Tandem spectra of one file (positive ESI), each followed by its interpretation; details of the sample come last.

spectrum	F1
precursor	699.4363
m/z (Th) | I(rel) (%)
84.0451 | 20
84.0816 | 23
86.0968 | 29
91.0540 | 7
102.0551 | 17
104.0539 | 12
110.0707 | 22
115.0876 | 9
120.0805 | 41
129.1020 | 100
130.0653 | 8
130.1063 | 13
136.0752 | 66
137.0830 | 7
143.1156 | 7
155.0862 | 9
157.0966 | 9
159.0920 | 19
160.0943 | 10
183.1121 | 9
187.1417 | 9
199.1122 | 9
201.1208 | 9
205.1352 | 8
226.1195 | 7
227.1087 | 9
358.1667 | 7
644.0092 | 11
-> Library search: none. No confident formula. By mass alone: 155.0862 C12H11+, 130.0653 C9H8N+, 110.0707 C5H8N3+, 102.0551 C4H8NO2+, 91.0540 C7H7+, 86.0968 C5H12N+, 84.0451 C4H6NO+. Retention time: 4.0 min.

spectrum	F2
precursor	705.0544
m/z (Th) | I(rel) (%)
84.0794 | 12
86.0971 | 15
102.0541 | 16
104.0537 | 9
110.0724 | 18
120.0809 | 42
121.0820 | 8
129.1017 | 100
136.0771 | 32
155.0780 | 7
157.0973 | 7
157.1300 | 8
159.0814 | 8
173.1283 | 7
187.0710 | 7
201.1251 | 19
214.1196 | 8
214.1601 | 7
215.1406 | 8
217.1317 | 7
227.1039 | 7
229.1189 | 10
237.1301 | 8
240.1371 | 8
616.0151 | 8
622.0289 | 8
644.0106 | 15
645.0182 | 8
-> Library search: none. No confident formula. By mass alone: 102.0541 C4H8NO2+, 86.0971 C5H12N+. Retention time: 4.0 min.

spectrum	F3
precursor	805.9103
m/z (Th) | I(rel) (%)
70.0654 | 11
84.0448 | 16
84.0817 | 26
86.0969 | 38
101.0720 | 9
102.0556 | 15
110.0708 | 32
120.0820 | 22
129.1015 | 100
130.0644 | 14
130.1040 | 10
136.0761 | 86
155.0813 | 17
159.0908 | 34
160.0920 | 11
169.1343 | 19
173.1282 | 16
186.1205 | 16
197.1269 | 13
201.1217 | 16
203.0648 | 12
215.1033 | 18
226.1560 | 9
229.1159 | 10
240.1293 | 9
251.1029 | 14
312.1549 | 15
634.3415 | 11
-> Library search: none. No confident formula. By mass alone: 155.0813 C7H11N2O2+, 130.0644 C9H8N+, 110.0708 C5H8N3+, 102.0556 C4H8NO2+, 86.0969 C5H12N+, 84.0448 C4H6NO+, 70.0654 C4H8N+. Retention time: 4.0 min.

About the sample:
Sample origin: Homo sapiens
Mass spectrometer: impact
Material: intestinal biopsy
Clinical group: inflammatory bowel disease
